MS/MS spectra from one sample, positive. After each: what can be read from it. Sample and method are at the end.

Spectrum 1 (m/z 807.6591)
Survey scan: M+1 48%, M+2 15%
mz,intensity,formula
86.0959,3,
184.0518,3,
184.0732,100,C5H15NO4P+
184.0946,2,
Assignment: Tentative composition C44H92N2O8P+. Confidence 0.66. Elutes at 886 s. Energy setting: 30.

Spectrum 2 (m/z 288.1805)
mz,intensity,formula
61.0340,28,
82.1011,31,
88.0758,39,C4H10NO+
106.0862,100,C4H12NO2+ (C10H14O3 lost)
Assignment: Composition C14H26NO5+; not identified further. A better scan would help confirm this. Confidence 0.96. The spectrum may be mixed. Elutes at 886 s. Energy setting: 30.

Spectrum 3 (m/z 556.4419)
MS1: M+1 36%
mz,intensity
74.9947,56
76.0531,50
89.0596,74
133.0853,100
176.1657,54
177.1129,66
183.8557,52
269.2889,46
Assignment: Tentative composition C28H62NO9+. Elutes at 884 s. Energy setting: 30.

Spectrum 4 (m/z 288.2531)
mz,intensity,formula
95.0839,32,
106.0859,100,C4H12NO2+ (C12H22O lost)
227.1994,33,C14H27O2+ (C2H7NO lost)
242.7806,32,
Assignment: Likely formula C16H33NO3 ([M+H]+, ion C16H34NO3+). Confidence 0.85. Elutes at 884 s. Energy setting: 30.
Chance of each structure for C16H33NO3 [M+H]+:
- Lauryl diethanolamide, CCCCCCCCCCCC(=O)N(CCO)CCO: 0.32
- something else: 0.68

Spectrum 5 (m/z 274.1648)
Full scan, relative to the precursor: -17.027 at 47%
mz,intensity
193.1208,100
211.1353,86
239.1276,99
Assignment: Tentative composition C13H24NO5+. Elutes at 884 s. Energy setting: 30.

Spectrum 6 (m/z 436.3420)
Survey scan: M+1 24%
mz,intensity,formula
79.9192,37,
94.0288,40,
149.0234,100,C8H5O3+
199.1392,39,
Assignment: Tentative composition C26H46NO4+. Class: Benzene and substituted derivatives. Confidence 0.72. Elutes at 883 s. Energy setting: 30.

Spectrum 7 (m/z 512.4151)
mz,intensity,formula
89.0595,98,C4H9O2+
120.0990,45,
133.0858,100,C6H13O3+
133.8748,49,
176.0856,52,
256.2635,76,C16H34NO+
283.2605,66,
Assignment: Tentative composition C26H58NO8+. A better scan would help confirm this. Confidence 0.70. Elutes at 883 s. Energy setting: 30.

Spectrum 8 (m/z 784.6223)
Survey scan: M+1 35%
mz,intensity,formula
86.0175,4,
184.0731,100,C5H15NO4P+
239.9684,5,
252.2396,5,
287.0842,4,
643.5615,13,
Assignment: Composition C45H87NO7P+; not identified further. Class: Glycerophospholipids. A better scan would help confirm this. Confidence 0.96. Elutes at 885 s. Energy setting: 30.

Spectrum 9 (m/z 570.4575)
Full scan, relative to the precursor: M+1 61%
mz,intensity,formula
89.0594,100,C4H9O2+
133.0862,94,C6H13O3+
164.2088,22,
177.1122,37,C8H17O4+
324.7119,24,
383.8305,24,
429.1042,26,
Assignment: Likely formula C29H60O9 ([M+NH4]+, ion C29H64NO9+). Confidence 0.84. Elutes at 885 s. Energy setting: 30.
Chance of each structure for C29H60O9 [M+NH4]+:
- CCCCCCCCCCCCCOCCOCCOCCOCCOCCOCCOCCOCCO: 0.30
- CCCCCCCCCCCC(C)OCCOCCOCCOCCOCCOCCOCCOCCO: 0.05
- CC(C)CCCCCCCCCCOCCOCCOCCOCCOCCOCCOCCOCCO: 0.04
- something else: 0.61

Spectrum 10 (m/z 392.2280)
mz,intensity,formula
57.0696,9,C4H9+
71.0853,14,C5H11+
149.0230,100,C8H5O3+
150.0267,50,
167.0346,10,
369.1160,6,
Assignment: Tentative composition C18H34NO8+. The call may need more than this one scan. Confidence 0.53. The spectrum may be mixed. Elutes at 884 s. Energy setting: 30.

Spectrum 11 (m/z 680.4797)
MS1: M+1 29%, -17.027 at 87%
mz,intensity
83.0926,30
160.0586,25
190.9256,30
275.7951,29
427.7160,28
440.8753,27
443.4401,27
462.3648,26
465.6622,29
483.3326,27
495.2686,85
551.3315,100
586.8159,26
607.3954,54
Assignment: Tentative composition C42H67NO4P+. A better scan would help confirm this. Elutes at 885 s. Energy setting: 30.

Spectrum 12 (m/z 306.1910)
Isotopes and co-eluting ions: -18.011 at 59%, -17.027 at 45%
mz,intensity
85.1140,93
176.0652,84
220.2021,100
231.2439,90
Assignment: Tentative composition C14H28NO6+. This ion alone may not settle the call. Some main peaks are unassigned, so the spectrum may be mixed. Elutes at 885 s. Energy setting: 30.

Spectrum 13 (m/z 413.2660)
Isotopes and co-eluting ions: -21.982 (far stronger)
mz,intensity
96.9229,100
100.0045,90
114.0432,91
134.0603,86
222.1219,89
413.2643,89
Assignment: Tentative composition C24H38NaO4+. A better scan would help confirm this. Some main peaks are unassigned, so the spectrum may be mixed. Elutes at 884 s. Energy setting: 30.

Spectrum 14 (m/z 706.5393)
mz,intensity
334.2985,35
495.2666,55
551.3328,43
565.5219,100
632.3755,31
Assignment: Tentative composition C38H77NO8P+. A better scan would help confirm this. The spectrum may be mixed. Elutes at 884 s. Energy setting: 30.

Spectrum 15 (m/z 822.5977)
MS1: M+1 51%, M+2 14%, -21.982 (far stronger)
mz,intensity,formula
87.0997,7,
95.0853,4,
146.9816,89,C2H5NaO4P+
147.9851,6,
148.9857,4,
184.0524,4,
184.0731,100,
418.3879,3,
468.2592,4,
617.5529,3,
618.5554,11,
619.5594,14,
639.5373,5,
640.5363,25,
641.5401,41,
727.7313,3,
764.5309,9,
765.5305,26,
Assignment: Tentative composition C45H86NNaO8P+. Confidence 0.55. Elutes at 883 s. Energy setting: 30.

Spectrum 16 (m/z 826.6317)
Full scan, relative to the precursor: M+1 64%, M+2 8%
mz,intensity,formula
184.0731,100,C5H15NO4P+
185.0765,2,
Assignment: Tentative composition C47H89NO8P+. Elutes at 886 s. Energy setting: 30.

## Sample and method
MS platform: Thermo Orbitrap ID-X Tribrid
Run type: pooled QC
Method: positive mode lipidomics, C18
This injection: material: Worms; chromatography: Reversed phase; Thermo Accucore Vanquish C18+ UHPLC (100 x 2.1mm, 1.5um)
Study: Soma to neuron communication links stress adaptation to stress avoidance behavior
